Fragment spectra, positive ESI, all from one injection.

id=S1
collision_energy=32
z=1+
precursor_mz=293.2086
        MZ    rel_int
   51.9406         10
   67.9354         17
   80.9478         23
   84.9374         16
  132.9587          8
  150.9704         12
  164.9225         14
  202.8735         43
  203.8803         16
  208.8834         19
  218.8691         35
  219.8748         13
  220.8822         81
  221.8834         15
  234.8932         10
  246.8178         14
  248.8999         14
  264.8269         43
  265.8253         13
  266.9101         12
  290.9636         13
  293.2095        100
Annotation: Reads as inorganic or metal-containing ion. The spectrum may be mixed. Retention time: 15.4 min.

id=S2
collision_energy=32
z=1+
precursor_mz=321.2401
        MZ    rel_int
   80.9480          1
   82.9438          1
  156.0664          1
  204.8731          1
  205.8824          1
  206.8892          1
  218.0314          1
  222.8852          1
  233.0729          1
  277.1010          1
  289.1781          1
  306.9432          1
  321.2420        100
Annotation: Ion formula C18H34NaO3+; adduct and structure open. Another ion of the same compound would help confirm this. Retention time: 15.4 min.

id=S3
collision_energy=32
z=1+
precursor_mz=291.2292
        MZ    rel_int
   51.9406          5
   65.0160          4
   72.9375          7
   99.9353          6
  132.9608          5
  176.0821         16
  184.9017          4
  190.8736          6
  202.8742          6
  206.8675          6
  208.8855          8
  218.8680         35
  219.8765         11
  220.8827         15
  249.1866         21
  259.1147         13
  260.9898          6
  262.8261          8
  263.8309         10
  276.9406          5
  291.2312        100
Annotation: Best ion formula, uncertain: C17H32NaO2+. Another ion of the same compound would help confirm this. Retention time: 15.4 min.

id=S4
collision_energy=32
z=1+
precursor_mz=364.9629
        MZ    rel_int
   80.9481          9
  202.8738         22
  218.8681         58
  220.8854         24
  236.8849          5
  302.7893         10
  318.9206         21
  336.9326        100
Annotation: Reads as inorganic or metal-containing ion. Retention time: 15.4 min.

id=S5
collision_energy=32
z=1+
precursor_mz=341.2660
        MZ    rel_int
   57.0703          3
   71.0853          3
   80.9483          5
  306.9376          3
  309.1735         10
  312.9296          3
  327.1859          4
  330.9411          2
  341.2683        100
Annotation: Small ions: 71.0853 C5H11+, 57.0703 C4H9+. Retention time: 15.4 min.

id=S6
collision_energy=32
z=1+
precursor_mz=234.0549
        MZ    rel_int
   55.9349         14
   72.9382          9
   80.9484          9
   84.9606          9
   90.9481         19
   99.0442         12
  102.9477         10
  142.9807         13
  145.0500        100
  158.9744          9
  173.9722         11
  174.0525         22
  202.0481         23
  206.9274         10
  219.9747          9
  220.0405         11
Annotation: Small ions: 145.0500 C6H9O4+, 99.0442 C5H7O2+. Retention time: 15.4 min.

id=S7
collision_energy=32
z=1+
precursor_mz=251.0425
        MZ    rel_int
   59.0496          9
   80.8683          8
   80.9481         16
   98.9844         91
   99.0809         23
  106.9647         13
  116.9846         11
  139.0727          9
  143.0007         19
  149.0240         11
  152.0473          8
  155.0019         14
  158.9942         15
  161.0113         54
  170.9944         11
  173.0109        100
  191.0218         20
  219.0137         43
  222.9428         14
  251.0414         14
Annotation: Reads as metal adduct ion. The spectrum may be mixed. Retention time: 15.4 min.

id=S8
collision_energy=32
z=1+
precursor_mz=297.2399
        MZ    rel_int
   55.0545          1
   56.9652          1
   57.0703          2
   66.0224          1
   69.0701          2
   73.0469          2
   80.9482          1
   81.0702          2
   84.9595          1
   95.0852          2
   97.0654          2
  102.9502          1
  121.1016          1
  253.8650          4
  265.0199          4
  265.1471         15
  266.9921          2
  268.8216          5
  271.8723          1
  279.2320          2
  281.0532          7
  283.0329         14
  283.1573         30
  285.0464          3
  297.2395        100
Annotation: Reads as siloxane background ion. This scan alone may not settle the call. Retention time: 15.4 min.

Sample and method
Species: Homo sapiens
Acquired on: Thermo Q Exactive HF-X Orbitrap
Preparation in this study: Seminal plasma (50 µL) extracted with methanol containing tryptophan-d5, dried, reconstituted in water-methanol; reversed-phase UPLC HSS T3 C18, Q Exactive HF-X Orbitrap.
Birth outcome: Live birth
Clinical group: low semen quality
Material: seminal plasma
Sample: seminal quality: LSQ; chromatography: Reversed phase; Acquity UPLC HSS T3 C18 (100 x 2.1mm, 1.8um)
Study: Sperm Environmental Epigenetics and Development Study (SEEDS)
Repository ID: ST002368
